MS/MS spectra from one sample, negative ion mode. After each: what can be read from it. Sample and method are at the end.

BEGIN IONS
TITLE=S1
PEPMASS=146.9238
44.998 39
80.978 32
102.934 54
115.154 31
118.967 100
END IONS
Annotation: Reads as inorganic or metal-containing ion. Estimated probability 0.65. The spectrum may be mixed. tR 3.7 min. Collision energy 30.

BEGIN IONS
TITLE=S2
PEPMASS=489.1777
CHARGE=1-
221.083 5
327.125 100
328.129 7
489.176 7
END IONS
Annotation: Mass differences fit C6H10O5 to 327.125. Assigned ions: 327.125 C19H19O5-, 221.083 C12H13O4-. Ion formula probably C25H29O10-. Estimated probability 0.52. tR 4.5 min. Collision energy 30.
Chance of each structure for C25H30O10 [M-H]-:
  COc1ccc(C2CC(=O)c3c(c(C)c(OC)c(C)c3OC3OC(CO)C(O)C(O)C3O)O2)cc1: 0.11
  none of these: 0.89

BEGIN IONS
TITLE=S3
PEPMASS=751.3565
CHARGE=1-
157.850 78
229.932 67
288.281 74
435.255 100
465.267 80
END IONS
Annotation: Peaks explained: 465.267 C29H37O5-, 435.255 C28H35O4-. Ion formula probably C38H55O15-. tR 4.2 min. Collision energy 30.

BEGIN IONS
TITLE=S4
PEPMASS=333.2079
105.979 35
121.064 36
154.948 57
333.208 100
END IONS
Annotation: The ion is C20H29O4-. Some main peaks are unassigned, so the spectrum may be mixed. tR 5.1 min. Collision energy 30.

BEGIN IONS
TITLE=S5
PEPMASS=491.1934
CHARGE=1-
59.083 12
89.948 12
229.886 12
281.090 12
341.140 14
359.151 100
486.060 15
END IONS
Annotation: Mass differences fit C5H8O4 to 359.151. Main product ions: 359.151 C20H23O6-, 341.140 C20H21O5-. Ion formula probably C25H31O10-. Estimated probability 0.74. tR 4.0 min. Collision energy 30.
Chance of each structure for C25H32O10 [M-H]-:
  Schizandriside, COc1cc(C2c3cc(O)c(OC)cc3CC(CO)C2COC2OCC(O)C(O)C2O)ccc1O: 0.13
  none of these: 0.87

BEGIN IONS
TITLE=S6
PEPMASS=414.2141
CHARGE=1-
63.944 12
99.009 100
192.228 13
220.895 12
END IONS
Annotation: Ion formula probably C20H32NO8-. Estimated probability 0.52. tR 4.2 min. Collision energy 30.

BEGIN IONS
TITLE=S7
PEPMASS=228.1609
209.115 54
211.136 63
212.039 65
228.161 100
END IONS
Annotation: Ion formula probably C12H22NO3-. tR 4.0 min. Collision energy 30.

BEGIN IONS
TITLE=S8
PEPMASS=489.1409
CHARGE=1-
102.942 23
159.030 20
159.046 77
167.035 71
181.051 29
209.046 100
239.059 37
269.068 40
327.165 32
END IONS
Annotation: Fragment formulas: 269.068 C12H13O7-, 209.046 C10H9O5-, 167.035 C8H7O4-, 159.046 C10H7O2-. Ion formula probably C24H25O11-. Estimated probability 0.52. tR 4.3 min. Collision energy 30.

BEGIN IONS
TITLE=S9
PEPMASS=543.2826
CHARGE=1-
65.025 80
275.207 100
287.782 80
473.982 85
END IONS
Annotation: Ion formula probably C27H43O11-. This ion alone may not settle the call. Some main peaks are unassigned, so the spectrum may be mixed. tR 4.2 min. Collision energy 30.

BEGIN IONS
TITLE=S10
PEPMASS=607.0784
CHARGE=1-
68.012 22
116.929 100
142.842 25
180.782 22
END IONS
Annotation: Reads as inorganic or metal-containing ion. Estimated probability 0.65. tR 4.4 min. Collision energy 30.

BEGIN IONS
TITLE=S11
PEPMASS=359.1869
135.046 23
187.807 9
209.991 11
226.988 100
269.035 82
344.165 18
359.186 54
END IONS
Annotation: Ion formula probably C21H27O5-. Some main peaks are unassigned, so the spectrum may be mixed. tR 5.3 min. Collision energy 30.

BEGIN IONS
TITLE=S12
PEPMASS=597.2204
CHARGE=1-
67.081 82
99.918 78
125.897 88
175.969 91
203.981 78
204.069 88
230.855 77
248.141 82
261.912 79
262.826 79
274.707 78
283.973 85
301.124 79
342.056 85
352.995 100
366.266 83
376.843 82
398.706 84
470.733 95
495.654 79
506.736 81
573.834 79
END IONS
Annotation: The ion is C28H37O14-. This ion alone may not settle the call. Some main peaks are unassigned, so the spectrum may be mixed. tR 4.0 min. Collision energy 30.

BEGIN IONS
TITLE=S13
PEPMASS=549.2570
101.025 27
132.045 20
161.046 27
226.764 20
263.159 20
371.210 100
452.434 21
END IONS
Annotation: Main product ions: 371.210 C19H31O7-, 101.025 C4H5O3-. Ion formula probably C25H41O13-. Estimated probability 0.86. tR 4.1 min. Collision energy 30.

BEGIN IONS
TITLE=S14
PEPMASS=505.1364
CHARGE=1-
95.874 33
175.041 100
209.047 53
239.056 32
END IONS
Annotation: Ion formula probably C24H25O12-. Estimated probability 0.71. tR 4.5 min. Collision energy 30.
Chance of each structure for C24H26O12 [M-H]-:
  CC(=O)OCC1OC(Oc2ccc3c(C)cc(=O)oc3c2)C(OC(C)=O)C(OC(C)=O)C1OC(C)=O: 0.15
  none of these: 0.85

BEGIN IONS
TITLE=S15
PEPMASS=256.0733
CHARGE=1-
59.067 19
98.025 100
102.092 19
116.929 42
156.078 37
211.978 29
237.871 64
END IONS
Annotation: No formula scored well. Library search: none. tR 4.6 min. Collision energy 30.

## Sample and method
Species: Thermus thermophilus
Acquired on: Thermo Orbitrap Exploris 120
This injection: group: thermophile; treatment: thermophilic isolate inoculated, 55 C for 48 hours; method: negative ion mode; strain: isolate AR1; material: sterilized milk culture; chromatography: Reversed phase; ACQUITY UPLC HSS T3 (150 x 2.1mm,1.8um)
Study: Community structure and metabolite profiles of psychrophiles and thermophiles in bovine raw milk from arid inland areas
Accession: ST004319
